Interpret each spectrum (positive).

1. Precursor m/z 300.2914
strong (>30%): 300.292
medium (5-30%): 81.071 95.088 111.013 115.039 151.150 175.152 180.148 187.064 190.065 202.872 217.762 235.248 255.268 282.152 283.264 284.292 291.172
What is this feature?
Ion formula C18H38NO2+; adduct and structure open. Retention time: 8.7 min.

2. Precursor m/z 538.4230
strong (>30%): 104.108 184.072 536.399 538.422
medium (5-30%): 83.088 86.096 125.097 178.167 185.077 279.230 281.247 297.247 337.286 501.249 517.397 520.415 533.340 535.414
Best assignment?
Tentative composition C28H61NO6P+. Retention time: 9.5 min.

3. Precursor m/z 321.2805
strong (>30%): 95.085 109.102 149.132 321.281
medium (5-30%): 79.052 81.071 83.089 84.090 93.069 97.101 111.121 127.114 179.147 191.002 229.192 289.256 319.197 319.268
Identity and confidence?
Ion formula C21H37O2+; adduct and structure open. Retention time: 9.7 min.

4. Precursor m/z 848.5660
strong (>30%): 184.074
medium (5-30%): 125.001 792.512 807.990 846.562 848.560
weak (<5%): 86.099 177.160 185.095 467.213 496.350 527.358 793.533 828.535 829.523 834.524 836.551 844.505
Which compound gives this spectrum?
[M+H]+ of C44H82NO12P; a weak lead is CCCCCCCCCCCCCCCC(=O)OCC(COP(=O)([O-])OCC[N+](C)(C)C)OC(=O)CCCC=CCC1C(O)CC(O)OC1C=CC(O)CCCCC or something close to it. Class: Glycerophospholipids. Estimated probability 0.58. Retention time: 8.7 min.
Chance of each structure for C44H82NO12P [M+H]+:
- CCCCCCCCCCCCCCCC(=O)OCC(COP(=O)([O-])OCC[N+](C)(C)C)OC(=O)CCCCC(=O)CC1C(O)CC(O)C1C=CC(O)CCCCC 5%
- CCCCCCCCCCCCCCCC(=O)OCC(COP(=O)([O-])OCC[N+](C)(C)C)OC(=O)CCCC=CCC1C(O)CC(O)OC1C=CC(O)CCCCC 4%
- CCCCCCCCCCCCCCCC(=O)OC(COC(=O)CCCCC(=O)CC1C(O)CC(O)C1C=CC(O)CCCCC)COP(=O)([O-])OCC[N+](C)(C)C 4%
- CCCCCCCCCCCCCCCC(=O)OC(COC(=O)CCCC=CCC1C(O)CC(O)OC1C=CC(O)CCCCC)COP(=O)([O-])OCC[N+](C)(C)C 3%
- something else 84%
Annotated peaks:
- 125.001 = C2H6O4P+
- 184.074 = C5H15NO4P+
- 792.512 = C40H75NO12P+ (C4H8 lost)
- 848.560 = C44H83NO12P+ (precursor)

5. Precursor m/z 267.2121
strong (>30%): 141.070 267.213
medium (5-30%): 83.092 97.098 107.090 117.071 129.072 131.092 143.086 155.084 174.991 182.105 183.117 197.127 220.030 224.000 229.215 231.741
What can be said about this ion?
Ion formula C20H27+; adduct and structure open. This ion alone may not settle the call. Retention time: 9.0 min.

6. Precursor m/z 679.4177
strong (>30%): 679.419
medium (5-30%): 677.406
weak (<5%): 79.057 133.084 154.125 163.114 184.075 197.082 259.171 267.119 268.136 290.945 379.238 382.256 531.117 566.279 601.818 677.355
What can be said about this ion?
Tentative composition C39H60NaO8+. This scan alone may not settle the call. Retention time: 9.8 min.

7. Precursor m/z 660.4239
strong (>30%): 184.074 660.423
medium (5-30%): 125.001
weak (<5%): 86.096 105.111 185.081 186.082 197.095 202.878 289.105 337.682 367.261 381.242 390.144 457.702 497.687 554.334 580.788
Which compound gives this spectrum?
Tentative composition C34H63NO9P+. This scan alone may not settle the call. Estimated probability 0.73. Retention time: 8.6 min.
Annotated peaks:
- 125.001 = C2H6O4P+
- 184.074 = C5H15NO4P+
- 660.423 = C34H63NO9P+ (precursor)

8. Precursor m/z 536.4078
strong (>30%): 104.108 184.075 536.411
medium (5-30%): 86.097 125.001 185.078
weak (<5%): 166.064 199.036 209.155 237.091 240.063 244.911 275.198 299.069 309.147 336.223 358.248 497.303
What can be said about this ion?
A weak lead: LPC O-20:1, C28H58NO6P, [M+H]+. Estimated probability 0.53. Retention time: 8.6 min.
Annotated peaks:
- 86.097 = C5H12N+
- 104.108 = C5H14NO+
- 125.001 = C2H6O4P+
- 166.064 = C5H13NO3P+
- 184.075 = C5H15NO4P+
- 199.036 = C5H12O6P+
- 209.155 = C13H21O2+
- 309.147 = C13H26O6P+
- 536.411 = C28H59NO6P+ (precursor)

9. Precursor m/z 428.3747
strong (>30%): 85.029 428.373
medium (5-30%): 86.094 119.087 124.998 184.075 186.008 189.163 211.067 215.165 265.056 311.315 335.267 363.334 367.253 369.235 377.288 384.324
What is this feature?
Tentative composition C25H50NO4+. Retention time: 8.6 min.

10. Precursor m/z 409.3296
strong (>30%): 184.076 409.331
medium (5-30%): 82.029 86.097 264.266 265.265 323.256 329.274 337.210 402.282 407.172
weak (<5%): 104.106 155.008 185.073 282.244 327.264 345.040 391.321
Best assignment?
Losses from the precursor: H2O to 391.321. By mass alone: 86.097 C5H12N+. Retention time: 9.9 min.

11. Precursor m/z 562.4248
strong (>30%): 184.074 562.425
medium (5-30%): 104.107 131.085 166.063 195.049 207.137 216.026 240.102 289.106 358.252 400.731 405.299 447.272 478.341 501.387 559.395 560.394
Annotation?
Tentative composition C30H61NO6P+. Retention time: 8.9 min.

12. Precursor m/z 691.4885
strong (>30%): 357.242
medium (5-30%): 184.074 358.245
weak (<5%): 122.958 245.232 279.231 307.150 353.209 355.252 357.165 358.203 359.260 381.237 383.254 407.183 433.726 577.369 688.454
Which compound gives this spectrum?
Tentative composition C42H68NaO6+. Estimated probability 0.59. Retention time: 8.9 min.

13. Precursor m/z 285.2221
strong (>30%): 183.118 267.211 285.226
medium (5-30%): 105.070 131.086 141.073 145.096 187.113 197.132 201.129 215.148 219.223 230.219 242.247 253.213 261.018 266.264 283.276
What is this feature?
Ranked ion formulas (unconfirmed): C20H29O+ (50% of fragment height). Under C20H29O+: peaks explained: 267.211 C20H27+, 201.129 C14H17O+, 197.132 C15H17+, 187.113 C13H15O+, 183.118 C14H15+, 131.086 C10H11+, 105.070 C8H9+. Losses from the precursor: H2O to 267.211. Retention time: 9.0 min.

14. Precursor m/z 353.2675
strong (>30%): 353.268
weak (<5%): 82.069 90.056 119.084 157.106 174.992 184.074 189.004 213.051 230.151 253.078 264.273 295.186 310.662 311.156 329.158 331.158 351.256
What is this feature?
By mass alone: 90.056 C3H8NO2+. Retention time: 9.4 min.

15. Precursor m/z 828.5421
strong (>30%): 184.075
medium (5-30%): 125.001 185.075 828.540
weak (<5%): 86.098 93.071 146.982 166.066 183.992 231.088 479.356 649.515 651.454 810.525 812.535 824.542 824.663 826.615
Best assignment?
Probably PC 36:5;O3, C44H78NO11P, as [M+H]+. Estimated probability 0.76. Retention time: 9.8 min.
Annotated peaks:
- 125.001 = C2H6O4P+
- 184.075 = C5H15NO4P+
- 828.540 = C44H79NO11P+ (precursor)

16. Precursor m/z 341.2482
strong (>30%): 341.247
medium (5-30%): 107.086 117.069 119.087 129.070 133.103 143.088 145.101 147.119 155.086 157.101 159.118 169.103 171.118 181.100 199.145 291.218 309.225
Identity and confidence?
Tentative composition C23H33O2+. This scan alone may not settle the call. Retention time: 8.8 min.

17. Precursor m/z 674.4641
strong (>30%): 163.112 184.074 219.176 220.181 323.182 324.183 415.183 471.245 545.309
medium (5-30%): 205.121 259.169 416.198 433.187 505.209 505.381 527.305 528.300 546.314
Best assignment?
No annotation. Retention time: 9.9 min.

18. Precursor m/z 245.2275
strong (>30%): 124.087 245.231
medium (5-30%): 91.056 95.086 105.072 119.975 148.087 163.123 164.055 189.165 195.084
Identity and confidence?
Losses from the precursor: C4H8 to 189.165. By mass alone: 95.086 C7H11+. Retention time: 9.7 min.

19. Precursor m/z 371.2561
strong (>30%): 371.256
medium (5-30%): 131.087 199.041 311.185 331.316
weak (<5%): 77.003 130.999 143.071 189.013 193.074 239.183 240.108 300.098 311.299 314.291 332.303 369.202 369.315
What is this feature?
By mass alone: 131.087 C10H11+. Retention time: 9.3 min.

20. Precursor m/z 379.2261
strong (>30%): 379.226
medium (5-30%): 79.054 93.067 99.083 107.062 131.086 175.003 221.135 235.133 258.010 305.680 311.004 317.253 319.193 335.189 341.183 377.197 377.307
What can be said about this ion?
Tentative composition C21H31F3NaO+. This ion alone may not settle the call. Retention time: 9.0 min.

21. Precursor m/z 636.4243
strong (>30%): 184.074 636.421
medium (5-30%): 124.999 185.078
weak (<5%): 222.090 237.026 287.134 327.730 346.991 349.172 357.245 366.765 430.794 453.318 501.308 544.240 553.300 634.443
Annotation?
Probably PC 24:1;O, C32H62NO9P, as [M+H]+. Estimated probability 0.75. Retention time: 8.5 min.
Annotated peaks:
- 184.074 = C5H15NO4P+
- 636.421 = C32H63NO9P+ (precursor)

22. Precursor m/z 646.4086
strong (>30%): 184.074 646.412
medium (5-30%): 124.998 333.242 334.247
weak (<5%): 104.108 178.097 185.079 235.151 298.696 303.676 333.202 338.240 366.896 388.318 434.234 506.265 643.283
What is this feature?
Tentative composition C33H61NO9P+. Retention time: 8.4 min.
Annotated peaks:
- 184.074 = C5H15NO4P+
- 333.242 = C21H33O3+
- 646.412 = C33H61NO9P+ (precursor)

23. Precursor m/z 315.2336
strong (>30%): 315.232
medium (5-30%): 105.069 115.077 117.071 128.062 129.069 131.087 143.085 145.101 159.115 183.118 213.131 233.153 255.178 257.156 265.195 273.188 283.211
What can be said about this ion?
Tentative composition C21H31O2+. Retention time: 8.4 min.

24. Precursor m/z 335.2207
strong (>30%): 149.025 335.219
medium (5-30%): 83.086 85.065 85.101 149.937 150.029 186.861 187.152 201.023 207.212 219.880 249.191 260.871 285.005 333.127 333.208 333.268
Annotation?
By mass alone: 85.101 C6H13+, 83.086 C6H11+. Retention time: 9.9 min.

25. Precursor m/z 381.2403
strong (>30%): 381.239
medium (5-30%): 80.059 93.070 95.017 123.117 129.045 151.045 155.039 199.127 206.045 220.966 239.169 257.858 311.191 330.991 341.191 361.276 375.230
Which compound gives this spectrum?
Tentative composition C23H34NaO3+. This scan alone may not settle the call. Retention time: 8.6 min.

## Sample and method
Sample origin: Homo sapiens
MS platform: maXis 4G
Preparation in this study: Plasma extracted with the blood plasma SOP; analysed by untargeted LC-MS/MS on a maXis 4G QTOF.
Material: blood plasma
Clinical group: healthy
Dataset: Nobel twin study blood plasma
Repository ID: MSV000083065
